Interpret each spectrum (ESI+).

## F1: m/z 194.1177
58.0656 / 0.146 C3H8N+
59.0496 / 0.061 C3H7O+
89.0598 / 0.044
107.0491 / 0.025 C7H7O+ (C4H9NO lost)
110.0713 / 0.023
135.0441 / 0.521 C8H7O2+ (C3H9N lost)
135.0804 / 0.017
136.0473 / 0.045
138.0663 / 0.250
194.1177 / 1.000 precursor
What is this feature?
Tentatively (4-carboxyphenyl)methyl-trimethylazanium, C[N+](C)(C)Cc1ccc(C(=O)O)cc1 or a related isomer (C11H16NO2, [M]+). RT 0.2 min.
Candidates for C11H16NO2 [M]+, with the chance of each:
(4-carboxyphenyl)methyl-trimethylazanium, C[N+](C)(C)Cc1ccc(C(=O)O)cc1: 37%
(3-carboxyphenyl)methyl-trimethylazanium, C[N+](C)(C)Cc1cccc(C(=O)O)c1: 6%
none of these: 57%

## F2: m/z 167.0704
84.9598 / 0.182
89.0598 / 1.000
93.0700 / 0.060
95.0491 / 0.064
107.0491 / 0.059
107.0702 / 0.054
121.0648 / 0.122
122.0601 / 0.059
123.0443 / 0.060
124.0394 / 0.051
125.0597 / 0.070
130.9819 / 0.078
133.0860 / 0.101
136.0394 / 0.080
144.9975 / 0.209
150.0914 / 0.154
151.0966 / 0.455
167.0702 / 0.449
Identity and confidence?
C9H11O3+; most likely C9H10O3 as [M+H]+. No structure assigned. RT 0.4 min.

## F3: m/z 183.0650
87.0442 / 0.244 C4H7O2+ (C5H4O2 lost)
95.0492 / 1.000 C6H7O+ (C3H4O3 lost)
96.0444 / 0.255
98.0601 / 0.361
109.0648 / 0.149 C7H9O+ (C2H2O3 lost)
113.9637 / 0.197
116.0707 / 0.773
123.0441 / 0.799 C7H7O2+ (C2H4O2 lost)
123.0805 / 0.151
125.0598 / 0.166 C7H9O2+ (C2H2O2 lost)
133.0284 / 0.337 C8H5O2+ (CH6O2 lost)
136.0758 / 0.298
137.0600 / 0.214 C8H9O2+ (CH2O2 lost)
151.0393 / 0.216 C8H7O3+ (CH4O lost)
164.0706 / 0.189
165.0546 / 0.181 C9H9O3+ (H2O lost)
166.0497 / 0.202
183.0639 / 0.509 precursor
What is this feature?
Tentatively Syringaldehyde, COc1cc(C=O)cc(OC)c1O (C9H10O4, [M+H]+). This scan alone may not settle the call. RT 0.4 min.
Candidates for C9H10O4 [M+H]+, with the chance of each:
Syringaldehyde, COc1cc(C=O)cc(OC)c1O: 54%
none of these: 46%

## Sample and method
Organism: Homo sapiens
Mass spectrometer: Q Exactive
Method: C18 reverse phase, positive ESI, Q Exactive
Material: oral cavity swab
Extract: ethanol-water (9:1)
Time: day 1
